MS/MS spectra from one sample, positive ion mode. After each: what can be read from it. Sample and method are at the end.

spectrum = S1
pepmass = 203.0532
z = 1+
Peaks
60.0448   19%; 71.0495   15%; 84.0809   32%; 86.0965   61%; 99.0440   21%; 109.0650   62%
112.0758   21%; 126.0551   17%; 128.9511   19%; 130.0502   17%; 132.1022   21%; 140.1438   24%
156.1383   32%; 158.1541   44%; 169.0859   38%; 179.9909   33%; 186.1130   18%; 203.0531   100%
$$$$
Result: Fragments with one fitting formula: 130.0502 C5H8NO3+, 126.0551 C6H8NO2+, 99.0440 C5H7O2+, 71.0495 C4H7O+, 60.0448 C2H6NO+. No formula scored well. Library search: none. Observed at 0.7 min.

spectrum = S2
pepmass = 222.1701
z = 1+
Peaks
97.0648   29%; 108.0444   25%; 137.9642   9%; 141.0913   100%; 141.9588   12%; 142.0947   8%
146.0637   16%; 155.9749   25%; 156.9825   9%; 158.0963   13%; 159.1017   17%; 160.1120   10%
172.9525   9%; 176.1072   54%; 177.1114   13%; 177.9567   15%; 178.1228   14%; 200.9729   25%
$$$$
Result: Ion C10H24NO4+, likely [M+NH4]+ of C10H20O4; structure open. Observed at 0.7 min.

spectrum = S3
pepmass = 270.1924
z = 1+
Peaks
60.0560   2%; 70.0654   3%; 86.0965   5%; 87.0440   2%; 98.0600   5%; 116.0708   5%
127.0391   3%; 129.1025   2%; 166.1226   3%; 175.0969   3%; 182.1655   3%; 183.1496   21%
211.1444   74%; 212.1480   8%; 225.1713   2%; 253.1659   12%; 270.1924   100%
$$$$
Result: [M+H]+ of C12H23N5O2; a weak lead is cyclo(L-Leu-Arg), CC(C)CC1NC(=O)C(CCCNC(=N)N)NC1=O or something close to it. Observed at 0.7 min.
Fragment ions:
- m/z 270.1924 C12H24N5O2+ precursor
- m/z 253.1659 C12H21N4O2+ (NH3 lost)
- m/z 211.1444 C11H19N2O2+ (CH5N3 lost)
- m/z 183.1496 C10H19N2O+ (C2H5N3O lost)
- m/z 116.0708 C5H10NO2+
- m/z 98.0600 C5H8NO+
- m/z 86.0965 C5H12N+
Structure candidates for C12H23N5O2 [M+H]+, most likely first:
- 0.36 cyclo(L-Leu-Arg), CC(C)CC1NC(=O)C(CCCNC(=N)N)NC1=O
- 0.08 CCC(C)C1NC(=O)C(CCCNC(=N)N)NC1=O (in silico)
- 0.56 something else

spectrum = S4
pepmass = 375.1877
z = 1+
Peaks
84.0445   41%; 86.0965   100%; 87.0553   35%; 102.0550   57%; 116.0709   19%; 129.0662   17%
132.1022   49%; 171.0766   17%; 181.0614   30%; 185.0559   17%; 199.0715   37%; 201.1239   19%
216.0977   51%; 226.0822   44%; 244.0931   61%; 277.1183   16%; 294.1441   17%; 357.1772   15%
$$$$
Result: [M+H]+ of C15H26N4O7; a weak lead is Asn-Glu-Ile, CCC(C)C(NC(=O)C(CCC(=O)O)NC(=O)C(N)CC(N)=O)C(=O)O or something close to it. Observed at 0.7 min.
Fragment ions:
- m/z 357.1772 C15H25N4O6+ (H2O lost)
- m/z 294.1441 C14H20N3O4+ (CH7NO3 lost)
- m/z 277.1183 C14H17N2O4+ (CH10N2O3 lost)
- m/z 244.0931 C9H14N3O5+
- m/z 226.0822 C9H12N3O4+
- m/z 216.0977 C8H14N3O4+
- m/z 201.1239 C9H17N2O3+
- m/z 199.0715 C8H11N2O4+
- m/z 185.0559 C7H9N2O4+
- m/z 181.0614 C8H9N2O3+
- m/z 171.0766 C7H11N2O3+
- m/z 132.1022 C6H14NO2+
- m/z 129.0662 C5H9N2O2+
- m/z 116.0709 C5H10NO2+
- m/z 102.0550 C4H8NO2+
- m/z 87.0553 C3H7N2O+
- m/z 86.0965 C5H12N+
- m/z 84.0445 C4H6NO+
Structure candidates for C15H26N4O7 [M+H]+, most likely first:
- 0.34 Asn-Glu-Ile, CCC(C)C(NC(=O)C(CCC(=O)O)NC(=O)C(N)CC(N)=O)C(=O)O
- 0.03 Asn-Glu-Leu, CC(C)CC(NC(=O)C(CCC(=O)O)NC(=O)C(N)CC(N)=O)C(=O)O
- 0.63 something else

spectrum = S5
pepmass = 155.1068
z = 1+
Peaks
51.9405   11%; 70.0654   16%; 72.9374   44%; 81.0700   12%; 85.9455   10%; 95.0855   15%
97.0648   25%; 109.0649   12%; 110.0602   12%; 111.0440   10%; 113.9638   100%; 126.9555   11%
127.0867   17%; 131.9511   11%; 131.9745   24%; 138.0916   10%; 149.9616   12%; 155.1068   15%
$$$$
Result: Neutral losses: C2H6O to 109.0649, C2H4O2 to 95.0855. Fragments with one fitting formula: 127.0867 C6H11N2O+, 111.0440 C6H7O2+, 110.0602 C6H8NO+, 109.0649 C7H9O+, 97.0648 C6H9O+, 95.0855 C7H11+, 81.0700 C6H9+. No formula scored well. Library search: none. Observed at 0.7 min.

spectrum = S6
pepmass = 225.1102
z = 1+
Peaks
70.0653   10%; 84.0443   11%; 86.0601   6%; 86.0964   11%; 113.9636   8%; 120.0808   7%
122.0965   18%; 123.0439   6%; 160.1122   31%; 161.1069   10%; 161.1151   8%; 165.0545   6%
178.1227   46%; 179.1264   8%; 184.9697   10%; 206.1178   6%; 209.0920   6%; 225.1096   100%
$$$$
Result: Fragments with one fitting formula: 161.1069 C10H13N2+, 160.1122 C11H14N+, 123.0439 C7H7O2+, 122.0965 C8H12N+, 120.0808 C8H10N+, 86.0964 C5H12N+, 86.0601 C4H8NO+, 70.0653 C4H8N+. Possible markers: 120.0808 (phenylalanine immonium), 86.0964 (leucine or isoleucine immonium), 70.0653 (proline immonium). No formula scored well. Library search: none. Observed at 0.8 min.

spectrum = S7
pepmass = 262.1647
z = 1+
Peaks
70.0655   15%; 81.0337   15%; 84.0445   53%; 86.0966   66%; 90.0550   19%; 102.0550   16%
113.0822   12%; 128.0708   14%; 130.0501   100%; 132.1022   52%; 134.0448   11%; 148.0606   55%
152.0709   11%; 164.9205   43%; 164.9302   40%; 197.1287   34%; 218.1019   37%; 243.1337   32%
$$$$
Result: Ion C12H24NO5+, likely [M+H]+ of C12H23NO5; structure open. Observed at 0.8 min.
Fragment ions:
- m/z 218.1019 C9H16NO5+ (C3H8 lost)
- m/z 148.0606 C5H10NO4+
- m/z 134.0448 C4H8NO4+
- m/z 132.1022 C6H14NO2+
- m/z 130.0501 C5H8NO3+
- m/z 128.0708 C6H10NO2+
- m/z 102.0550 C4H8NO2+
- m/z 90.0550 C3H8NO2+
- m/z 86.0966 C5H12N+
- m/z 84.0445 C4H6NO+
- m/z 81.0337 C5H5O+
- m/z 70.0655 C4H8N+

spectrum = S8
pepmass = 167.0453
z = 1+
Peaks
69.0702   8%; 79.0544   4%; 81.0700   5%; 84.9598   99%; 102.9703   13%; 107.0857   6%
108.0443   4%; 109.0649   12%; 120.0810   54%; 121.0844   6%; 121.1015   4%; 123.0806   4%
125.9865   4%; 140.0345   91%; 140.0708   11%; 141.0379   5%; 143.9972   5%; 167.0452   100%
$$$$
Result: Ion C7H7N2O3+, likely [M+H]+ of C7H6N2O3; structure open. Observed at 0.8 min.

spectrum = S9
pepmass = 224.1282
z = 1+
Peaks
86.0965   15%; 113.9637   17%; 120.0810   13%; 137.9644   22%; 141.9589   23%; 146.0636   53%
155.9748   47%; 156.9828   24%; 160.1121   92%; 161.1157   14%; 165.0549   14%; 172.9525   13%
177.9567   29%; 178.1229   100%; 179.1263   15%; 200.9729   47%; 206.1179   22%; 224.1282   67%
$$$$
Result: Ion formula C12H18NO3+; adduct and structure open. This scan alone may not settle the call. Observed at 0.8 min.

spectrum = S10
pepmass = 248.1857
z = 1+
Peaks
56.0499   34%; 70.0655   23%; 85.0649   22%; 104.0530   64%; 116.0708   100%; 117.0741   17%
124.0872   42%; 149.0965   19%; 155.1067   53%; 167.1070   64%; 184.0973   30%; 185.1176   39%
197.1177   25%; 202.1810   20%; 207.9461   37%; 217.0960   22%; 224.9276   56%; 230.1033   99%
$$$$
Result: Ion C12H26NO4+, likely [M+H]+ of C12H25NO4; structure open. Observed at 0.8 min.

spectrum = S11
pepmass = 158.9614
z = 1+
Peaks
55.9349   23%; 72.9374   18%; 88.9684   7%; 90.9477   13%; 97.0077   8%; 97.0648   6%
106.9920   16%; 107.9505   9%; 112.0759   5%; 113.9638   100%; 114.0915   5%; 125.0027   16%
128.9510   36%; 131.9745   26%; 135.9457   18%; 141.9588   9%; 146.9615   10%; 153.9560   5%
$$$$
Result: Reads as inorganic or metal-containing ion. Observed at 0.8 min.

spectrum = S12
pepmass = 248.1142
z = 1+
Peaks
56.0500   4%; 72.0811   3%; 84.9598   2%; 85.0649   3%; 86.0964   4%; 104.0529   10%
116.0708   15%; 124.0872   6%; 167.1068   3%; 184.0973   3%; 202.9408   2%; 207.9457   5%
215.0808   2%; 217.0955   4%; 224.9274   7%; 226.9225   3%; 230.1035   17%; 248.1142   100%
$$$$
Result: Ion C11H14N5O2+, likely [M+H]+ of C11H13N5O2; structure open. This scan alone may not settle the call. Observed at 0.8 min.
Fragment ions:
- m/z 248.1142 C11H14N5O2+ precursor
- m/z 230.1035 C11H12N5O+ (H2O lost)
- m/z 217.0955 C10H11N5O+•
- m/z 215.0808 C10H9N5O+•
- m/z 124.0872 C6H10N3+
- m/z 116.0708 C5H10NO2+
- m/z 85.0649 C5H9O+
- m/z 72.0811 C4H10N+
- m/z 56.0500 C3H6N+

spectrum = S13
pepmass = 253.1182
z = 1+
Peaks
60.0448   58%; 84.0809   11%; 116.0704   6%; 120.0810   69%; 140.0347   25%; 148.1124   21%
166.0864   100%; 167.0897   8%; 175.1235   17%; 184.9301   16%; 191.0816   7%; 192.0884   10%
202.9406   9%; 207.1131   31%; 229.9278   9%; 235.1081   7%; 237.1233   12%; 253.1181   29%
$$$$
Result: Likely Ser-phe, NC(CO)C(=O)NC(Cc1ccccc1)C(=O)O or a close isomer (C12H16N2O4, [M+H]+). Class: Carboxylic acids and derivatives. Observed at 0.8 min.
Fragment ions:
- m/z 253.1181 C12H17N2O4+ precursor
- m/z 235.1081 C12H15N2O3+ (H2O lost)
- m/z 207.1131 C11H15N2O2+ (CH2O2 lost)
- m/z 191.0816 C10H11N2O2+ (C2H6O2 lost)
- m/z 175.1235 C11H15N2+ (CH2O4 lost)
- m/z 166.0864 C9H12NO2+ (C3H5NO2 lost)
- m/z 148.1124 C10H14N+
- m/z 140.0347 C6H6NO3+
- m/z 120.0810 C8H10N+
- m/z 116.0704 C5H10NO2+
- m/z 84.0809 C5H10N+
- m/z 60.0448 C2H6NO+
Structure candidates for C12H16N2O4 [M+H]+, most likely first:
- 0.46 Ser-phe, NC(CO)C(=O)NC(Cc1ccccc1)C(=O)O
- 0.54 something else

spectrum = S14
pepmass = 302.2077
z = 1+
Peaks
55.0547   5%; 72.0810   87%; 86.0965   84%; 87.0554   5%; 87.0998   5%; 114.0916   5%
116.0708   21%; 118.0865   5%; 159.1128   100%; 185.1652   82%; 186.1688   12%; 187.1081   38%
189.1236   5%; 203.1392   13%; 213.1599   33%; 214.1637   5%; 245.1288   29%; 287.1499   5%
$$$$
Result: [M+H]+ of C14H27N3O4; a weak lead is Val-Ala-Ile, CCC(C)C(NC(=O)C(C)NC(=O)C(N)C(C)C)C(=O)O or something close to it. Observed at 0.8 min.
Fragment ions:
- m/z 213.1599 C11H21N2O2+ (C3H7NO2 lost)
- m/z 203.1392 C9H19N2O3+ (C5H9NO lost)
- m/z 189.1236 C8H17N2O3+
- m/z 187.1081 C8H15N2O3+
- m/z 185.1652 C10H21N2O+
- m/z 159.1128 C7H15N2O2+
- m/z 118.0865 C5H12NO2+
- m/z 116.0708 C5H10NO2+
- m/z 114.0916 C6H12NO+
- m/z 87.0554 C3H7N2O+
- m/z 86.0965 C5H12N+
- m/z 72.0810 C4H10N+
- m/z 55.0547 C4H7+

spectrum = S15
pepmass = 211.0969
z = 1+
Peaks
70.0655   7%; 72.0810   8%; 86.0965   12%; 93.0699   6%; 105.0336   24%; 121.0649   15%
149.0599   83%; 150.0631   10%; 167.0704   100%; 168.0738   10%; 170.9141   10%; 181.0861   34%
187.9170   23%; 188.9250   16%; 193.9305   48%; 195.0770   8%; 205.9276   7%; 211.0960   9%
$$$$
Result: Neutral losses: CH2O to 181.0861. Fragments with one fitting formula: 121.0649 C8H9O+, 93.0699 C7H9+, 72.0810 C4H10N+, 70.0655 C4H8N+. No formula scored well. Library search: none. Observed at 0.8 min.

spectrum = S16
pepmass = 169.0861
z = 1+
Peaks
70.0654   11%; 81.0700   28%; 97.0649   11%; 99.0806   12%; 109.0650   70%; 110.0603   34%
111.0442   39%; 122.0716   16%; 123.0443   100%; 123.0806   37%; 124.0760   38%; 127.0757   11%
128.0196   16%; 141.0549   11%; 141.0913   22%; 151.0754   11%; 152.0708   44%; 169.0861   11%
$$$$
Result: Neutral losses: CO to 141.0913, CH2O2 to 123.0806, C2H6O to 123.0443, C2H4O2 to 109.0650. Fragments with one fitting formula: 141.0913 C8H13O2+, 141.0549 C7H9O3+, 127.0757 C7H11O2+, 124.0760 C7H10NO+, 123.0806 C8H11O+, 123.0443 C7H7O2+, 122.0716 C6H8N3+, 111.0442 C6H7O2+, 110.0603 C6H8NO+, 109.0650 C7H9O+, 99.0806 C6H11O+, 97.0649 C6H9O+, 81.0700 C6H9+. No formula scored well. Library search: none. Observed at 0.8 min.

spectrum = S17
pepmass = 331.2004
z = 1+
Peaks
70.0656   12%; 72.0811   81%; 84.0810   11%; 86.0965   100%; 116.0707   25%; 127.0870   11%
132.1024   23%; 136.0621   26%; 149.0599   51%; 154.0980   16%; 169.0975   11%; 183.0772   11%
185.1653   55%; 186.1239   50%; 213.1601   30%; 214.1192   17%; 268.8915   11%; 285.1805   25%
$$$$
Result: Fragments with one fitting formula: 169.0975 C8H13N2O2+, 154.0980 C7H12N3O+, 136.0621 C5H6N5+, 132.1024 C6H14NO2+, 127.0870 C6H11N2O+, 116.0707 C5H10NO2+, 86.0965 C5H12N+, 84.0810 C5H10N+, 72.0811 C4H10N+, 70.0656 C4H8N+. Possible markers: 136.0621 (protonated adenine), 86.0965 (leucine or isoleucine immonium). No formula scored well. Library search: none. Observed at 0.8 min.

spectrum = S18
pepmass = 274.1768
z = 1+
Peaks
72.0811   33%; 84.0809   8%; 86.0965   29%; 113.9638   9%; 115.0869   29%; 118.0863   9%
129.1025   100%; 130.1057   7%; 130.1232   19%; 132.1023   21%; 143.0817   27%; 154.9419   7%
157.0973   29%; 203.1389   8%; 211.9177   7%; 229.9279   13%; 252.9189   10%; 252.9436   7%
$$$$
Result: Ion C12H24N3O4+, likely [M+H]+ of C12H23N3O4; structure open. This scan alone may not settle the call. Observed at 0.9 min.
Fragment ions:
- m/z 203.1389 C9H19N2O3+ (C3H5NO lost)
- m/z 157.0973 C7H13N2O2+
- m/z 143.0817 C6H11N2O2+
- m/z 132.1023 C6H14NO2+
- m/z 130.1232 C7H16NO+
- m/z 129.1025 C6H13N2O+
- m/z 118.0863 C5H12NO2+
- m/z 115.0869 C5H11N2O+
- m/z 86.0965 C5H12N+
- m/z 84.0809 C5H10N+
- m/z 72.0811 C4H10N+

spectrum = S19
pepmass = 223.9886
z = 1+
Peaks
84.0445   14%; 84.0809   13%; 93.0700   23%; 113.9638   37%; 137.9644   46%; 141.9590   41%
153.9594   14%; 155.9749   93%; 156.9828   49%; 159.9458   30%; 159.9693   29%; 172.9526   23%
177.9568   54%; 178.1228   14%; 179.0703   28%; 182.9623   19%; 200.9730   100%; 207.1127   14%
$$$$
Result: Reads as inorganic or metal-containing ion. Observed at 0.9 min.

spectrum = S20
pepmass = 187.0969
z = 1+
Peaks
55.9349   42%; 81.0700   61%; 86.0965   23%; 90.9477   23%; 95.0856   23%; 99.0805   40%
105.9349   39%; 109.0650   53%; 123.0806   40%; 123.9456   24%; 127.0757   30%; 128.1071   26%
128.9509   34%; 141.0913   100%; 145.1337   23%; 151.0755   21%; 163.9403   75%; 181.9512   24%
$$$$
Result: Neutral losses: 2 H2O to 151.0755, CH2O2 to 141.0913, C2H4O2 to 127.0757, CH2O2 + H2O to 123.0806. Fragments with one fitting formula: 141.0913 C8H13O2+, 127.0757 C7H11O2+, 123.0806 C8H11O+, 109.0650 C7H9O+, 99.0805 C6H11O+, 95.0856 C7H11+, 81.0700 C6H9+. No formula scored well. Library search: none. Observed at 0.9 min.

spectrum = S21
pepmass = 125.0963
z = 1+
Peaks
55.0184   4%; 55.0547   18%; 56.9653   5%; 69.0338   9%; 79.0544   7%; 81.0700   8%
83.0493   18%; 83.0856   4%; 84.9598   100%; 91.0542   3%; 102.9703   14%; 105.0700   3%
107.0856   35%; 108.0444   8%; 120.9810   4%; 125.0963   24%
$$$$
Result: Ion C8H13O+, likely [M+H]+ of C8H12O; structure open. Much of the strong signal is not assigned to this ion. Observed at 0.9 min.

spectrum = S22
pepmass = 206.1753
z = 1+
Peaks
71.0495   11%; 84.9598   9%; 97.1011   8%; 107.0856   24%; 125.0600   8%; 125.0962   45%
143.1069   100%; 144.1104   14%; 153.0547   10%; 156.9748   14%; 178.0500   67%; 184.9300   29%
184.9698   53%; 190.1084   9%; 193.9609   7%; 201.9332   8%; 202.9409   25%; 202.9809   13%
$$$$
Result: Ion C10H24NO3+, likely [M+NH4]+ of C10H20O3; structure open. Observed at 0.9 min.

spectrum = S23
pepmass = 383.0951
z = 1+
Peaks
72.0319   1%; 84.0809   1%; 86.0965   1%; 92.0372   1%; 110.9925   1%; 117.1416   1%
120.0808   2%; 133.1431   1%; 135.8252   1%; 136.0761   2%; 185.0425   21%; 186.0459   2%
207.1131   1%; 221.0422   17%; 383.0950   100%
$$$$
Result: Neutral losses: C6H10O5 to 221.0422. Fragments with one fitting formula: 136.0761 C8H10NO+, 120.0808 C8H10N+, 86.0965 C5H12N+, 84.0809 C5H10N+. No formula scored well. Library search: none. Observed at 0.9 min.

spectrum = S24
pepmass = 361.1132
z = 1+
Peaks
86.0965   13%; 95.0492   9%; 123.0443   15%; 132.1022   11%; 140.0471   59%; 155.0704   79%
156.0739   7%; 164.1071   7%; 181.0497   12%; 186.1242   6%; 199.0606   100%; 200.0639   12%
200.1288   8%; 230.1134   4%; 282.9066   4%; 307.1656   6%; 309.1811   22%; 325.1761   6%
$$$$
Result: Neutral losses: C6H10O5 to 199.0606, C6H12O6 to 181.0497. Fragments with one fitting formula: 164.1071 C10H14NO+, 155.0704 C8H11O3+, 132.1022 C6H14NO2+, 123.0443 C7H7O2+, 95.0492 C6H7O+, 86.0965 C5H12N+. No formula scored well. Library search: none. Observed at 0.9 min.

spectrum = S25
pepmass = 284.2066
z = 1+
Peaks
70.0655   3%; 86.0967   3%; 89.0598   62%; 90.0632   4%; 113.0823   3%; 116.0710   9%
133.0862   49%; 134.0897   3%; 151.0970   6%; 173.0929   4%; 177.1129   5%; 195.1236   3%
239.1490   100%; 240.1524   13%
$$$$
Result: [M+NH4]+ of C12H26O6; best candidate, uncertain: 3,6,9,12,15-Pentaoxaheptadecan-1-ol, CCOCCOCCOCCOCCOCCO. Class: Organooxygen compounds. Observed at 1.0 min.
Fragment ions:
- m/z 239.1490 C10H23O6+ (C2H7N lost)
- m/z 151.0970 C6H15O4+
- m/z 133.0862 C6H13O3+
- m/z 89.0598 C4H9O2+
Structure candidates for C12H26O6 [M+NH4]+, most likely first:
- 0.54 3,6,9,12,15-Pentaoxaheptadecan-1-ol, CCOCCOCCOCCOCCOCCO
- 0.46 something else
